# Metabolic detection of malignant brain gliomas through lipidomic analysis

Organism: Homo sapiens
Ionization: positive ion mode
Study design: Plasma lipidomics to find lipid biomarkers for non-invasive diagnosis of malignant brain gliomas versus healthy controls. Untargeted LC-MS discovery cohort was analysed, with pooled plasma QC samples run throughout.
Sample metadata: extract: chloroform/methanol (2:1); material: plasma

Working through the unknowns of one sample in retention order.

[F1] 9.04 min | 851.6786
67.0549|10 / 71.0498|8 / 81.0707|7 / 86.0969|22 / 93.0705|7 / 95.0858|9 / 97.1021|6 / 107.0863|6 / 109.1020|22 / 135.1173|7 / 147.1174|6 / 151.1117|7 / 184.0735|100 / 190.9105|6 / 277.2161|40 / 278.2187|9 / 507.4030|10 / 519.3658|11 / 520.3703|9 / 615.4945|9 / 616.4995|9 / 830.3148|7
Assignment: Small ions: 147.1174 C11H15+, 135.1173 C10H15+, 109.1020 C8H13+, 107.0863 C8H11+, 97.1021 C7H13+, 95.0858 C7H11+, 93.0705 C7H9+, 86.0969 C5H12N+, 81.0707 C6H9+, 67.0549 C5H7+.

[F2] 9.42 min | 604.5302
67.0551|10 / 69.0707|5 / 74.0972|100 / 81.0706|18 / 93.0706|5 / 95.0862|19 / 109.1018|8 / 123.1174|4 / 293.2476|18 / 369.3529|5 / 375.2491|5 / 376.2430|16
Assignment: Tentative composition C38H70NO4+.
Annotated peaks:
  67.0551 C5H7+
  69.0707 C5H9+
  74.0972 C4H12N+
  81.0706 C6H9+
  93.0706 C7H9+
  95.0862 C7H11+
  109.1018 C8H13+
  123.1174 C9H15+
  293.2476 C19H33O2+
  369.3529 C27H45+

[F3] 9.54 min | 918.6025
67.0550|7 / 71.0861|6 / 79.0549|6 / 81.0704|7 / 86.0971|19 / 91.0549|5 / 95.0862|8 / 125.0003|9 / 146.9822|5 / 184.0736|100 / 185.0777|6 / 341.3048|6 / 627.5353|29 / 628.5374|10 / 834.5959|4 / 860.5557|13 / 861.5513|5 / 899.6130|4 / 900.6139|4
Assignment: Small ions: 95.0862 C7H11+, 86.0971 C5H12N+, 81.0704 C6H9+, 79.0549 C6H7+, 71.0861 C5H11+, 67.0550 C5H7+.

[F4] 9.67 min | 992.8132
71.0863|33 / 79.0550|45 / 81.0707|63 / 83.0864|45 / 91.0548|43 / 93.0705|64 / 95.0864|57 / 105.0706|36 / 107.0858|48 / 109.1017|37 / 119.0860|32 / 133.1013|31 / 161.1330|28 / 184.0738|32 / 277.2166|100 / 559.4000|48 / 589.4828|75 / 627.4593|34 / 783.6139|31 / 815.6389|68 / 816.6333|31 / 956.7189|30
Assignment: Small ions: 161.1330 C12H17+, 133.1013 C10H13+, 119.0860 C9H11+, 109.1017 C8H13+, 107.0858 C8H11+, 105.0706 C8H9+, 95.0864 C7H11+, 93.0705 C7H9+, 91.0548 C7H7+, 83.0864 C6H11+, 81.0707 C6H9+, 79.0550 C6H7+, 71.0863 C5H11+. Commonly read as 91.0548 (benzyl or tropylium), though other structures fit.

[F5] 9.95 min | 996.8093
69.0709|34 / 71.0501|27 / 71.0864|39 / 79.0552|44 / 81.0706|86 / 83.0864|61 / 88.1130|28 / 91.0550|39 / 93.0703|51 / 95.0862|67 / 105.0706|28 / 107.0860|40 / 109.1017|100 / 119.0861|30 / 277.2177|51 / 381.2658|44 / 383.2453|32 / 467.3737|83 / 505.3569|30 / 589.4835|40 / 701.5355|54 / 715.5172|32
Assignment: Small ions: 119.0861 C9H11+, 109.1017 C8H13+, 107.0860 C8H11+, 105.0706 C8H9+, 95.0862 C7H11+, 93.0703 C7H9+, 91.0550 C7H7+, 88.1130 C5H14N+, 83.0864 C6H11+, 81.0706 C6H9+, 79.0552 C6H7+, 71.0864 C5H11+, 71.0501 C4H7O+, 69.0709 C5H9+. Commonly read as 91.0550 (benzyl or tropylium), though other structures fit.

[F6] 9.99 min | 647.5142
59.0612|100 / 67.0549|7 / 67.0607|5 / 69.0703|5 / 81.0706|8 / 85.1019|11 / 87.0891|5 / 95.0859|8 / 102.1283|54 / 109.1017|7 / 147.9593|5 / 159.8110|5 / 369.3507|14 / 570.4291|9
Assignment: C35H72N2O6P+; most likely C35H71N2O6P as [M+H]+. No structure assigned. A better scan would help confirm this.
Annotated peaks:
  59.0612 C2H7N2+
  67.0549 C5H7+
  69.0703 C5H9+
  81.0706 C6H9+
  85.1019 C6H13+
  95.0859 C7H11+
  102.1283 C6H16N+
  109.1017 C8H13+
  369.3507 C22H45N2O2+
  570.4291 C32H61NO5P+ loss of C3H11NO

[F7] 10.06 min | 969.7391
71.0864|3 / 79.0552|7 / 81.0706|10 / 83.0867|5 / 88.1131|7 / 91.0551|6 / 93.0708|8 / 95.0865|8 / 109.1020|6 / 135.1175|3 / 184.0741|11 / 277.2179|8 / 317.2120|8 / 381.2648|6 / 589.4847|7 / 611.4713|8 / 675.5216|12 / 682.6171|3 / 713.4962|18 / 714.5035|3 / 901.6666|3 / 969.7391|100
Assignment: Small ions: 135.1175 C10H15+, 109.1020 C8H13+, 95.0865 C7H11+, 93.0708 C7H9+, 91.0551 C7H7+, 88.1131 C5H14N+, 83.0867 C6H11+, 81.0706 C6H9+, 79.0552 C6H7+, 71.0864 C5H11+. Commonly read as 91.0551 (benzyl or tropylium), though other structures fit.

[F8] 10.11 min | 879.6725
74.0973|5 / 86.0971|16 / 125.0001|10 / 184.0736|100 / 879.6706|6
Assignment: Small ions: 86.0971 C5H12N+, 74.0973 C4H12N+.

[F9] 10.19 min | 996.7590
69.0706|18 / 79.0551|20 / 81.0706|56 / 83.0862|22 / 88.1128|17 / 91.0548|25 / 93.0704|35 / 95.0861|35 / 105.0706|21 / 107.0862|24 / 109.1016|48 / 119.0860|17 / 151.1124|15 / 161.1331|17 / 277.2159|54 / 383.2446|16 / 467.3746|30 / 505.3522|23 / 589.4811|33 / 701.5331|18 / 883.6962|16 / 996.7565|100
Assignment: Small ions: 161.1331 C12H17+, 119.0860 C9H11+, 109.1016 C8H13+, 107.0862 C8H11+, 105.0706 C8H9+, 95.0861 C7H11+, 93.0704 C7H9+, 91.0548 C7H7+, 88.1128 C5H14N+, 83.0862 C6H11+, 81.0706 C6H9+, 79.0551 C6H7+, 69.0706 C5H9+. Commonly read as 91.0548 (benzyl or tropylium), though other structures fit.

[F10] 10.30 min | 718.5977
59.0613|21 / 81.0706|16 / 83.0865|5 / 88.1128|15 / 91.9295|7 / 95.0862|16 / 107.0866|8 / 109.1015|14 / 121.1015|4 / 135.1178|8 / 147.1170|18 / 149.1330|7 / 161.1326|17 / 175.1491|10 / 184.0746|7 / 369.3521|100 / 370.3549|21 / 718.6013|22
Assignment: Small ions: 161.1326 C12H17+, 149.1330 C11H17+, 147.1170 C11H15+, 135.1178 C10H15+, 109.1015 C8H13+, 107.0866 C8H11+, 95.0862 C7H11+, 88.1128 C5H14N+, 81.0706 C6H9+, 59.0613 C2H7N2+.

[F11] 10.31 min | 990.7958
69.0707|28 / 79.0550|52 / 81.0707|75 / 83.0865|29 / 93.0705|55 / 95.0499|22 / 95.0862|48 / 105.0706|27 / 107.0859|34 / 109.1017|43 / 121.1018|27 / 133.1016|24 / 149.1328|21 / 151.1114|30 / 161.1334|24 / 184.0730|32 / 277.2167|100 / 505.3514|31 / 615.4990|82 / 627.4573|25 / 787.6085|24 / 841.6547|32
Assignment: Small ions: 161.1334 C12H17+, 149.1328 C11H17+, 133.1016 C10H13+, 121.1018 C9H13+, 109.1017 C8H13+, 107.0859 C8H11+, 105.0706 C8H9+, 95.0862 C7H11+, 93.0705 C7H9+, 83.0865 C6H11+, 81.0707 C6H9+, 79.0550 C6H7+, 69.0707 C5H9+.

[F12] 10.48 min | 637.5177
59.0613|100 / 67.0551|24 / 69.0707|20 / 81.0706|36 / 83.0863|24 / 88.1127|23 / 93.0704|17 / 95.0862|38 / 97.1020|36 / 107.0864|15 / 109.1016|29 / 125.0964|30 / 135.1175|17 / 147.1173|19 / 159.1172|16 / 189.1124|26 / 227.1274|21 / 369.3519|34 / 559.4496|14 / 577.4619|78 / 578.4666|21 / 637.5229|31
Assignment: Small ions: 159.1172 C12H15+, 147.1173 C11H15+, 135.1175 C10H15+, 109.1016 C8H13+, 107.0864 C8H11+, 97.1020 C7H13+, 95.0862 C7H11+, 93.0704 C7H9+, 88.1127 C5H14N+, 83.0863 C6H11+, 81.0706 C6H9+, 69.0707 C5H9+, 67.0551 C5H7+, 59.0613 C2H7N2+.

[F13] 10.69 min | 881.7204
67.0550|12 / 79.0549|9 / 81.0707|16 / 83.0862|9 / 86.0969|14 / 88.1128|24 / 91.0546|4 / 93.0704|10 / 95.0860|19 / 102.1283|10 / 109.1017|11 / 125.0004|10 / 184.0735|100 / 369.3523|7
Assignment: Small ions: 109.1017 C8H13+, 102.1283 C6H16N+, 95.0860 C7H11+, 93.0704 C7H9+, 88.1128 C5H14N+, 86.0969 C5H12N+, 83.0862 C6H11+, 81.0707 C6H9+, 79.0549 C6H7+, 67.0550 C5H7+.

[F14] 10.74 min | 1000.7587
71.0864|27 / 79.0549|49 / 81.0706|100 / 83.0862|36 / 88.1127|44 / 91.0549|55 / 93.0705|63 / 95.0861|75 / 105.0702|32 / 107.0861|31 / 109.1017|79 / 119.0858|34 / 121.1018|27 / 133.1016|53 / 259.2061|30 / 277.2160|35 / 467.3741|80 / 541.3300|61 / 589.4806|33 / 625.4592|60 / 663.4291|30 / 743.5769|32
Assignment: Small ions: 133.1016 C10H13+, 121.1018 C9H13+, 119.0858 C9H11+, 109.1017 C8H13+, 107.0861 C8H11+, 105.0702 C8H9+, 95.0861 C7H11+, 93.0705 C7H9+, 91.0549 C7H7+, 88.1127 C5H14N+, 83.0862 C6H11+, 81.0706 C6H9+, 79.0549 C6H7+, 71.0864 C5H11+. Commonly read as 91.0549 (benzyl or tropylium), though other structures fit.

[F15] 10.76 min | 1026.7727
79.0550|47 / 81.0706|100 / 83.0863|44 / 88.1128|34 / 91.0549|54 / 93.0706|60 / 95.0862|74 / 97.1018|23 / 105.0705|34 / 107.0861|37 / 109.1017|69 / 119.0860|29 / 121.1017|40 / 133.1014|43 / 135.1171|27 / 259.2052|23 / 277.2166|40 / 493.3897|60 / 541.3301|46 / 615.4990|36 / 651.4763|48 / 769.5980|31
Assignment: Small ions: 135.1171 C10H15+, 133.1014 C10H13+, 121.1017 C9H13+, 119.0860 C9H11+, 109.1017 C8H13+, 107.0861 C8H11+, 105.0705 C8H9+, 97.1018 C7H13+, 95.0862 C7H11+, 93.0706 C7H9+, 91.0549 C7H7+, 88.1128 C5H14N+, 83.0863 C6H11+, 81.0706 C6H9+, 79.0550 C6H7+. Commonly read as 91.0549 (benzyl or tropylium), though other structures fit.

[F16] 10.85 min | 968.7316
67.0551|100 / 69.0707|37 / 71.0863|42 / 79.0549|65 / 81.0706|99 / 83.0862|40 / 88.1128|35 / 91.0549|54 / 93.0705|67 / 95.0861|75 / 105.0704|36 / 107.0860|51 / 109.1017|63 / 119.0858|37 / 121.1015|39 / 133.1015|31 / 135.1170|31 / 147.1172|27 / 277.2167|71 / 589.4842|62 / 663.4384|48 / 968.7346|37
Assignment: Small ions: 147.1172 C11H15+, 135.1170 C10H15+, 133.1015 C10H13+, 121.1015 C9H13+, 119.0858 C9H11+, 109.1017 C8H13+, 107.0860 C8H11+, 105.0704 C8H9+, 95.0861 C7H11+, 93.0705 C7H9+, 91.0549 C7H7+, 88.1128 C5H14N+, 83.0862 C6H11+, 81.0706 C6H9+, 79.0549 C6H7+, 71.0863 C5H11+, 69.0707 C5H9+, 67.0551 C5H7+. Commonly read as 91.0549 (benzyl or tropylium), though other structures fit.

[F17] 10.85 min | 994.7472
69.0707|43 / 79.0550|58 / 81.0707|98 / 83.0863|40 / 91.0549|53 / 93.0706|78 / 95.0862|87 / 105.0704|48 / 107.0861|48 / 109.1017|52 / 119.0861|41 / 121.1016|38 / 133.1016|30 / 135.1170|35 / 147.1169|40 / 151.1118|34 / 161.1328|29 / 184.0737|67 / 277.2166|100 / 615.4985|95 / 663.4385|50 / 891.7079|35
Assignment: Small ions: 161.1328 C12H17+, 147.1169 C11H15+, 135.1170 C10H15+, 133.1016 C10H13+, 121.1016 C9H13+, 119.0861 C9H11+, 109.1017 C8H13+, 107.0861 C8H11+, 105.0704 C8H9+, 95.0862 C7H11+, 93.0706 C7H9+, 91.0549 C7H7+, 83.0863 C6H11+, 81.0707 C6H9+, 79.0550 C6H7+, 69.0707 C5H9+. Commonly read as 91.0549 (benzyl or tropylium), though other structures fit.

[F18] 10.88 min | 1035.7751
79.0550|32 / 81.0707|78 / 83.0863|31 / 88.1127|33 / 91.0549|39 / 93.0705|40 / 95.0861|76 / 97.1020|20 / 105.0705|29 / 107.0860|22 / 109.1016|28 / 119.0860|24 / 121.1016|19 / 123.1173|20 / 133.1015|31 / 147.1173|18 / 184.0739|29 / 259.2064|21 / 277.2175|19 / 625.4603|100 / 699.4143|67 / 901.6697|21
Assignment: Small ions: 147.1173 C11H15+, 133.1015 C10H13+, 123.1173 C9H15+, 121.1016 C9H13+, 119.0860 C9H11+, 109.1016 C8H13+, 107.0860 C8H11+, 105.0705 C8H9+, 97.1020 C7H13+, 95.0861 C7H11+, 93.0705 C7H9+, 91.0549 C7H7+, 88.1127 C5H14N+, 83.0863 C6H11+, 81.0707 C6H9+, 79.0550 C6H7+. Commonly read as 91.0549 (benzyl or tropylium), though other structures fit.

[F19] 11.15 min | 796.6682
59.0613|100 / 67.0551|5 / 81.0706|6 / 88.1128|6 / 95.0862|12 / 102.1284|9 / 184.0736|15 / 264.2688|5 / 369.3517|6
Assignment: Small ions: 102.1284 C6H16N+, 95.0862 C7H11+, 88.1128 C5H14N+, 81.0706 C6H9+, 59.0613 C2H7N2+.

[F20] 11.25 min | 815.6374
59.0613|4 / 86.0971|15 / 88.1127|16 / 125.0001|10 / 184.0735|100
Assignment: Small ions: 88.1127 C5H14N+, 86.0971 C5H12N+.

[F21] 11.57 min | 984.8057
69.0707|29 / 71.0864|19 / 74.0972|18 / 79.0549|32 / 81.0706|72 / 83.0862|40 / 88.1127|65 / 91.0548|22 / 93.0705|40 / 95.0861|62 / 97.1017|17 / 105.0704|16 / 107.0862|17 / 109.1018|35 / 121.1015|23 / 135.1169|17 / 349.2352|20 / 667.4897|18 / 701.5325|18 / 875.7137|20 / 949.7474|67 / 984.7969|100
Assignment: Small ions: 135.1169 C10H15+, 121.1015 C9H13+, 109.1018 C8H13+, 107.0862 C8H11+, 105.0704 C8H9+, 97.1017 C7H13+, 95.0861 C7H11+, 93.0705 C7H9+, 91.0548 C7H7+, 88.1127 C5H14N+, 83.0862 C6H11+, 81.0706 C6H9+, 79.0549 C6H7+, 74.0972 C4H12N+, 71.0864 C5H11+, 69.0707 C5H9+. Commonly read as 91.0548 (benzyl or tropylium), though other structures fit.

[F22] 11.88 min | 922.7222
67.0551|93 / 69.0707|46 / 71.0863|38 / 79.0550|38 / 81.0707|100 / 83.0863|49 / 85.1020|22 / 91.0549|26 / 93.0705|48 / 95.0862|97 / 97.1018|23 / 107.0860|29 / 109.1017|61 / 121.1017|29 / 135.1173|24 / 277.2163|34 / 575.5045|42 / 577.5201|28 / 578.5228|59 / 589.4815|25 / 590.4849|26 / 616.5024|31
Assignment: Small ions: 135.1173 C10H15+, 121.1017 C9H13+, 109.1017 C8H13+, 107.0860 C8H11+, 97.1018 C7H13+, 95.0862 C7H11+, 93.0705 C7H9+, 91.0549 C7H7+, 85.1020 C6H13+, 83.0863 C6H11+, 81.0707 C6H9+, 79.0550 C6H7+, 71.0863 C5H11+, 69.0707 C5H9+, 67.0551 C5H7+. Commonly read as 91.0549 (benzyl or tropylium), though other structures fit.
